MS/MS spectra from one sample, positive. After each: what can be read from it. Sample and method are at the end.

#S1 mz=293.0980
56.0504 7 C3H6N+
60.0450 5 C2H6NO+
74.0609 8 C3H8NO+
86.0606 17 C4H8NO+
88.0398 7 C3H6NO2+
114.0550 9 C5H8NO2+ (C5H9NO6 lost)
117.0702 52 C9H9+ (CH8N2O8 lost)
132.0656 67 C5H10NO3+ (C5H7NO5 lost)
145.0649 37
160.0605 100 C6H10NO4+ (piece *CCN(CC(=O)O)CC(=O)O)
160.9734 11
227.0627 4
238.0537 14
240.0509 12 C10H10NO6+ (2 H2O + NH3 lost)
275.0192 17
293.0994 43 precursor
ID: Likely EDTA, O=C(O)CN(CCN(CC(=O)O)CC(=O)O)CC(=O)O (C10H16N2O8, [M+H]+). Class: Carboxylic acids and derivatives. (p = 0.83). Observed at 409 s.
Chance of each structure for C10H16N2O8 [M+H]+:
- EDTA, O=C(O)CN(CCN(CC(=O)O)CC(=O)O)CC(=O)O, p=0.83
- O=CC(O)N(CCN(CC(=O)O)CC(=O)O)CC(=O)O, p=0.04
- something else, p=0.13

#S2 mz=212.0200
92.0498 1
124.0217 1
135.0138 1
136.0216 4 C7H6NS+ (piece *c1nc2ccccc2s1)
165.9781 11 C7H4NS2+ (C2H6O lost)
167.9937 78 C7H6NS2+ (C2H4O lost)
194.0094 59 C9H8NS2+ (H2O lost)
212.0199 100 precursor
ID: Likely 2-(1,3-benzothiazol-2-ylsulfanyl)ethanol, OCCSc1nc2ccccc2s1 (C9H9NOS2, [M+H]+). Class: Benzothiazoles. (p = 0.79). Observed at 400 s.
Chance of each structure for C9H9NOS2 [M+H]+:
- 2-(1,3-benzothiazol-2-ylsulfanyl)ethanol, OCCSc1nc2ccccc2s1, p=0.79
- something else, p=0.21

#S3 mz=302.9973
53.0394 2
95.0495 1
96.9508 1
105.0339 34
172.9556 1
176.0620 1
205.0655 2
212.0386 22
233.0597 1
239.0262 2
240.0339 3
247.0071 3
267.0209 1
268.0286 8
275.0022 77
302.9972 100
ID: Likely formula C16H8Cl2O2 ([M+H]+, ion C16H9Cl2O2+). Observed at 388 s.

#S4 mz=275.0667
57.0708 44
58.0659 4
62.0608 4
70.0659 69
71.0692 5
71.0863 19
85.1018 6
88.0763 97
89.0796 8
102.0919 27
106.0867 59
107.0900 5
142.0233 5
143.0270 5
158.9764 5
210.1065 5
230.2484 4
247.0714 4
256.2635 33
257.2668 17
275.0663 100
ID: Low-mass fragments fit 85.1018 C6H13+, 71.0863 C5H11+, 70.0659 C4H8N+. Observed at 411 s.

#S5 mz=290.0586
93.0581 1
104.0500 9 C7H6N+ (C8H7ClO3 lost)
105.0533 8
105.0598 1
130.0233 4
131.0267 4
155.0187 2
156.0219 2
165.0028 2
166.0067 2
168.0027 2
169.0058 1
233.0647 2
234.0688 13 C13H13ClNO+ (C2O2 lost)
243.0499 7
244.0531 100 C14H11ClNO+ (CH2O2 lost)
260.0472 2
272.0479 58 C15H11ClNO2+ (H2O lost)
290.0585 94 precursor
ID: Best ion formula, uncertain: C15H13ClNO3+. (p = 0.69). Observed at 400 s.
Chance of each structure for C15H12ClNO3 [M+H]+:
- 2-[2-amino-3-(4-chlorobenzoyl)phenyl]acetic acid, Nc1c(CC(=O)O)cccc1C(=O)c1ccc(Cl)cc1, p=0.14
- something else, p=0.86

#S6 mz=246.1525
55.0551 12 C4H7+ (C8H17NO2S lost)
57.0706 6 C4H9+ (C8H15NO2S lost)
58.9959 15 C2H3S+ (C10H21NO2 lost)
67.0551 14 C5H7+ (C7H17NO2S lost)
69.0706 21 C5H9+ (C7H15NO2S lost)
76.0222 13 C2H6NS+ (C10H18O2 lost)
81.0706 24 C6H9+ (C6H15NO2S lost)
83.0860 10 C6H11+ (C6H13NO2S lost)
84.0814 5 C5H10N+ (C7H14O2S lost)
86.9904 12 C3H3OS+ (C9H21NO lost)
87.0268 17 C4H7S+ (C8H17NO2 lost)
95.0499 6 C6H7O+ (C6H17NOS lost)
101.0427 8 C5H9S+ (C7H15NO2 lost)
105.0012 7 C3H5O2S+ (C9H19N lost)
109.1016 89 C8H13+ (C4H11NO2S lost)
123.1172 21 C9H15+ (C3H9NO2S lost)
127.1119 50 C8H15O+ (C4H9NOS lost)
128.9512 6
133.1017 6 C10H13+ (C2H11NO2S lost)
137.0964 9 C9H13O+ (C3H11NOS lost)
142.1592 41 C9H20N+ (C3H4O2S lost)
146.9619 8
155.1071 9 C9H15O2+ (C3H9NS lost)
161.0968 7
173.1175 18
176.9720 19
179.1066 33
194.9829 13
197.1174 74
200.1470 18 C11H22NS+ (CH2O2 lost)
204.9668 10
211.1331 28
228.1227 11
229.1251 44
229.1436 6
246.1532 100 precursor
ID: [M+H]+ of C12H23NO2S; best candidate, uncertain: 2-octyl-1,3-thiazolidine-4-carboxylic acid, CCCCCCCCC1NC(C(=O)O)CS1. Class: Carboxylic acids and derivatives. (p = 0.63). Observed at 397 s.
Chance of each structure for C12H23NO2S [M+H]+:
- 2-octyl-1,3-thiazolidine-4-carboxylic acid, CCCCCCCCC1NC(C(=O)O)CS1, p=0.63
- something else, p=0.37

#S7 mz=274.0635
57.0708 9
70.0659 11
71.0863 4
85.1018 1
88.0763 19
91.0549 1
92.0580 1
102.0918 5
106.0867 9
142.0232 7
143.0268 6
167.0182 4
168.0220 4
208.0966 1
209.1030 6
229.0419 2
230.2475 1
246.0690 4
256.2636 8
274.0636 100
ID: Losses from the precursor: CO to 246.0690, CH3NO to 229.0419. Low-mass fragments fit 91.0549 C7H7+, 71.0863 C5H11+, 70.0659 C4H8N+. Ranked ion formulas (unconfirmed): C15H13ClNO2+ (61% of fragment height). Observed at 411 s.

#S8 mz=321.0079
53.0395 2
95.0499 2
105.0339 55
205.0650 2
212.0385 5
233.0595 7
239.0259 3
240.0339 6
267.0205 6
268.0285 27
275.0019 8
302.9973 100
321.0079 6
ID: Likely formula C16H10Cl2O3 ([M+H]+, ion C16H11Cl2O3+). Observed at 389 s.

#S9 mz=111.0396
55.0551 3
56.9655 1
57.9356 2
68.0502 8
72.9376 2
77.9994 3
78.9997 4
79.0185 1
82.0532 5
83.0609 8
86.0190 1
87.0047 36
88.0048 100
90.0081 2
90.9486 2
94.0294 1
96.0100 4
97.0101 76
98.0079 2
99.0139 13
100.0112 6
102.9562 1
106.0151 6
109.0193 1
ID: Unknown. Observed at 408 s.

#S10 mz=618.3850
55.0549 3 C4H7+
57.0341 3 C3H5O+
57.0705 1
60.0816 12 C3H10N+
69.0705 4 C5H9+
71.0134 4 C3H3O2+
73.0290 4 C3H5O2+
81.0704 4 C6H9+
83.0860 3 C6H11+
85.0290 64 C4H5O2+
95.0131 2
95.0861 3 C7H11+
96.9494 1
97.0285 1
97.0655 1
97.1019 2
101.0237 2
103.0392 2
109.1013 2
113.0236 2
121.1013 1
123.1169 1
131.0340 2
141.0188 5 C6H5O4+
144.1012 2
149.1322 2
326.8433 1
442.3521 14
548.7261 1
618.3843 100 precursor
ID: Likely formula C31H55NO11 ([M+H]+, ion C31H56NO11+). Class: Fatty Acyls. (p = 0.84). Observed at 382 s.

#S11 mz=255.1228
55.0550 2
57.0706 2
67.0550 1
69.0706 3
79.0547 2
81.0340 2
81.0705 2
83.0860 1
91.0549 1
93.0371 2
93.0703 4
95.0497 1
95.0860 2
97.1017 1
105.0703 1
107.0858 4
109.0652 2
121.0651 2
121.1012 2
131.0857 4
133.0652 2
135.0805 30 C9H11O+ (C4H8O4 lost)
135.1166 1
145.1011 2
147.0804 2
149.0961 6 C10H13O+ (C3H6O4 lost)
159.0806 1
173.0960 1
177.0910 12 C11H13O2+ (C2H6O3 lost)
191.1064 6
193.0863 1
195.1016 100 C11H15O3+ (C2H4O2 lost)
195.1387 2
219.2096 1
237.1118 15
255.1206 1
ID: [M+H]+ of C13H18O5; a weak lead is 3,4-dimethyl-5-carboxyethyl-2-furanbutanoic acid, Cc1c(CCCC(=O)O)oc(CCC(=O)O)c1C or something close to it. (p = 0.51). Observed at 380 s.
Chance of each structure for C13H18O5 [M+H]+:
- 3,4-dimethyl-5-carboxyethyl-2-furanbutanoic acid, Cc1c(CCCC(=O)O)oc(CCC(=O)O)c1C, p=0.33
- 4-methyl-5-carboxyethyl-2-furanpentanoic acid, Cc1cc(CCCCC(=O)O)oc1CCC(=O)O, p=0.19
- something else, p=0.48

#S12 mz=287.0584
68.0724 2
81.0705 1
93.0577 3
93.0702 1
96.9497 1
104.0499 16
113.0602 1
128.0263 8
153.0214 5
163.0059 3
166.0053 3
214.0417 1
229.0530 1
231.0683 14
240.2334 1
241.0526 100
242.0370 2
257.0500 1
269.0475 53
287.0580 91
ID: The ion is C15H12ClN2O2+. Observed at 406 s.

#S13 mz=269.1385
57.0706 3
67.0549 3
69.0707 2
71.0860 2
79.0548 2
81.0704 4
91.0545 2
93.0369 2
93.0702 3
95.0861 3
97.0652 2
107.0859 5 C8H11+ (C6H10O5 lost)
109.0651 2
109.1013 2
119.0855 2
121.1016 3
123.0805 3
131.0857 3
135.0803 3
135.1172 2
141.1275 2
145.1009 3
149.0960 26 C10H13O+ (C4H8O4 lost)
159.1171 2
161.0963 2
163.1116 3
187.1120 2
191.1062 5
205.1221 2
207.1019 4 C12H15O3+ (C2H6O2 lost)
209.1172 100 C12H17O3+ (C2H4O2 lost)
223.1317 3
241.0524 5
251.1276 28
251.2005 6
269.1371 8 precursor
ID: Likely formula C14H20O5 ([M+H]+, ion C14H21O5+). (p = 0.90). Observed at 406 s.
Chance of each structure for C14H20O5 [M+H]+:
- 3,4-dimethyl-5-carboxyethyl-2-furanpentanoic acid, Cc1c(CCCCC(=O)O)oc(CCC(=O)O)c1C, p=0.45
- CCCCCc1oc(CCC(=O)O)c(C(=O)O)c1C, p=0.21
- 2-[3-(carboxymethyl)-5-hydroxy-1-adamantyl]acetic acid, O=C(O)CC12CC3CC(O)(C1)CC(CC(=O)O)(C3)C2, p=0.04
- CC1CCC2CC(=O)OC3OC4(C)CCC1C23OO4, p=0.03
- something else, p=0.27

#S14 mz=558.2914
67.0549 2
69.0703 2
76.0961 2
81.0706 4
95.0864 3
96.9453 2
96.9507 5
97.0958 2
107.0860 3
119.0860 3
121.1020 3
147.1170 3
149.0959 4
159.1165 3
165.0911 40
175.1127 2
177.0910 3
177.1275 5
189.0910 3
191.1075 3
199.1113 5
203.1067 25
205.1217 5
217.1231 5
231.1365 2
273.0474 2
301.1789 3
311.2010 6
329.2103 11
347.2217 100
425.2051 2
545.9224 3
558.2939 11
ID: Likely formula C27H40O11 ([M+NH4]+, ion C27H44NO11+). Observed at 407 s.

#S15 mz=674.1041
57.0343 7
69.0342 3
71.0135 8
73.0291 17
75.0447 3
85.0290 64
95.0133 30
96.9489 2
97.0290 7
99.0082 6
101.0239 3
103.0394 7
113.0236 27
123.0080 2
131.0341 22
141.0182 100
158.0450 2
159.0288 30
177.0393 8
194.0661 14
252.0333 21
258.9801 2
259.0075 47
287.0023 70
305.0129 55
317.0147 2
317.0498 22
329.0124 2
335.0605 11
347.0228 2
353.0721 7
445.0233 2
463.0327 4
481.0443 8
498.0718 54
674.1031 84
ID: Low-mass fragments fit 113.0236 C5H5O3+, 103.0394 C4H7O3+, 99.0082 C4H3O3+, 97.0290 C5H5O2+, 95.0133 C5H3O2+, 85.0290 C4H5O2+, 73.0291 C3H5O2+, 71.0135 C3H3O2+. Observed at 384 s.

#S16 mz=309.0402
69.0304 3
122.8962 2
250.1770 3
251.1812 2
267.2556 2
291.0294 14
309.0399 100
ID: The ion is C15H11ClN2NaO2+. This ion alone may not settle the call. Observed at 400 s.

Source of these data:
Source: Homo sapiens
Study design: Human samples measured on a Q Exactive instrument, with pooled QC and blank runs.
Method: Q Exactive
Study: data grenoble-08-06-2020-blabla
